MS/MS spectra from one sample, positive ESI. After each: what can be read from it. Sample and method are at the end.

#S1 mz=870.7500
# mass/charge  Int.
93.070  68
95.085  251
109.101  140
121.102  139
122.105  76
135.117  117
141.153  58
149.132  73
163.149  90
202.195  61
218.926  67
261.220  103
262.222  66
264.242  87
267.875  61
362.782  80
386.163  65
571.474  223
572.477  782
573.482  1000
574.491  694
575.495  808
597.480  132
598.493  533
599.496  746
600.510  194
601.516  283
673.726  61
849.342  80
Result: Tentative composition C55H100NO6+. This scan alone may not settle the call. It comes off at 26.4 min.

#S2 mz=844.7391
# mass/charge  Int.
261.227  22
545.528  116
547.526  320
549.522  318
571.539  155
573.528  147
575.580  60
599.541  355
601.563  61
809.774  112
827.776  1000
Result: Tentative composition C53H98NO6+. It comes off at 26.9 min.

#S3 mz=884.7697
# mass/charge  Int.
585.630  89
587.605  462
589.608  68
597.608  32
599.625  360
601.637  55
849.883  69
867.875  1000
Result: The ion is C56H102NO6+. This scan alone may not settle the call. Some main peaks are unassigned, so the spectrum may be mixed. It comes off at 27.1 min.

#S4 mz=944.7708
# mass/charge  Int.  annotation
267.192  21
269.229  35
285.211  27
287.230  27
311.209  27
337.308  80
339.302  138
597.554  85
599.539  617  C40H71O3+
601.548  50
621.561  74  C43H73O2+
623.560  1000  C39H75O5+
625.564  587
627.503  39
645.517  111
647.529  122  C43H69NO3+•
649.553  136
671.554  28
909.805  75
927.803  924
Result: Tentative composition C61H102NO6+. (p = 0.82). It comes off at 26.6 min.

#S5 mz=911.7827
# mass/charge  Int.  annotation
95.085  216  C7H11+
109.101  218  C8H13+
144.060  172
156.026  213
225.960  143
265.960  165
278.186  193
282.337  168
291.232  1000  C19H31O2+
417.230  178
629.263  174
Result: Tentative composition C57H103N2O6+. Another ion of the same compound would help confirm this. (p = 0.69). It comes off at 26.9 min.

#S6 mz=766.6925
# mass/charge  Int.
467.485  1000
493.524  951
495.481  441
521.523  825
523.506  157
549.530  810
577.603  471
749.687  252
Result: Tentative composition C47H92NO6+. It comes off at 26.6 min.

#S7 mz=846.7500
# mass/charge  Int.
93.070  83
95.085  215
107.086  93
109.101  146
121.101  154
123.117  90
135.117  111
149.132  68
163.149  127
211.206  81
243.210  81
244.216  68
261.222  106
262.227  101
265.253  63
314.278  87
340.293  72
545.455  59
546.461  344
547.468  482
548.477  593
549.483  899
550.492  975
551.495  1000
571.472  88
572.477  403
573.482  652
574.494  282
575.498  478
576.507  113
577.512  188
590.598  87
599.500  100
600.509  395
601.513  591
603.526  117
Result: The ion is C53H100NO6+. This scan alone may not settle the call. It comes off at 26.9 min.

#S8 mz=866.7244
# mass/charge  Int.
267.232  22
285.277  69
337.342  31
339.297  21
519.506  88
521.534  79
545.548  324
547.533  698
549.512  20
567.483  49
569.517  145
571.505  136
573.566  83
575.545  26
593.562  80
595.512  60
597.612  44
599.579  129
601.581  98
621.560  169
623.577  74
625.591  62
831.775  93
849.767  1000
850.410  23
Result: Tentative composition C55H96NO6+. It comes off at 26.2 min.

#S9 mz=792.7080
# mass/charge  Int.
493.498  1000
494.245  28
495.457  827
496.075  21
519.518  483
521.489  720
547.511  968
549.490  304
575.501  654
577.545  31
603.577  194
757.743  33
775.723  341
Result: Tentative composition C49H94NO6+. It comes off at 26.6 min.

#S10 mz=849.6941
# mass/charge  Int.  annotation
547.570  80
567.554  37
569.526  1000  C37H70NaO2+
570.403  48
595.545  133
599.605  44
621.569  687
622.555  32
623.677  32
Result: Tentative composition C53H94NaO6+. It comes off at 26.8 min.

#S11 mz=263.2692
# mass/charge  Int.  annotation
132.139  1000  C7H18NO+
Result: Tentative composition C14H35N2O2+. (p = 0.74). It comes off at 26.5 min.

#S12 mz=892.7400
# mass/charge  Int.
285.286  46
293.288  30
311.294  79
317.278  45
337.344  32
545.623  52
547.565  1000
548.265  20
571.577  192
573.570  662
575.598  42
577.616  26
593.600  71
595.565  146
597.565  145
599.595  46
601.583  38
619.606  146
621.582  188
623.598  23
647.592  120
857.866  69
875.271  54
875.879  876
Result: Tentative composition C57H98NO6+. It comes off at 26.4 min.

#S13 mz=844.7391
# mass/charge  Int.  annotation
545.551  199
547.512  729  C36H67O3+
549.492  30
573.562  660  C39H73O2+
575.516  28
599.556  263
601.557  170  C40H73O3+
809.774  94
827.760  1000
828.438  21
Result: Tentative composition C53H98NO6+. This scan alone may not settle the call. (p = 0.84). It comes off at 26.7 min.

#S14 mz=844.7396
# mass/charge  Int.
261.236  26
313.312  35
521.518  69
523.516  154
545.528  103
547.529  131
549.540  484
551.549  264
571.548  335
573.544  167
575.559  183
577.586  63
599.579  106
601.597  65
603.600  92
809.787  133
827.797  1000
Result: The ion is C53H98NO6+. This scan alone may not settle the call. It comes off at 27.0 min.

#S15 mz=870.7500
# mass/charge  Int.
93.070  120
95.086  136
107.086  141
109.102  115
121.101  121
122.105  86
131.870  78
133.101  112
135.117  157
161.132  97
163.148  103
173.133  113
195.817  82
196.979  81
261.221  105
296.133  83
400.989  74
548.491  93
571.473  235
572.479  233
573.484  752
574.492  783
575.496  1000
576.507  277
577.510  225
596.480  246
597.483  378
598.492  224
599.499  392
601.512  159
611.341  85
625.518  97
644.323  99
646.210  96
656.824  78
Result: The ion is C55H100NO6+. This scan alone may not settle the call. It comes off at 26.5 min.

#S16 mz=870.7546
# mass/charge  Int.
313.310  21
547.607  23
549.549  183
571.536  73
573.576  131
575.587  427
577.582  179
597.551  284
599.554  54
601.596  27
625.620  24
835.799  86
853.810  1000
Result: Tentative composition C55H100NO6+. It comes off at 27.1 min.

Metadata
Species: Homo sapiens
Mass spectrometer: LTQ Velos ETD
Clinical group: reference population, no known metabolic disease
Material: blood plasma
Method: LC-MS/MS lipidomics positive mode
Title: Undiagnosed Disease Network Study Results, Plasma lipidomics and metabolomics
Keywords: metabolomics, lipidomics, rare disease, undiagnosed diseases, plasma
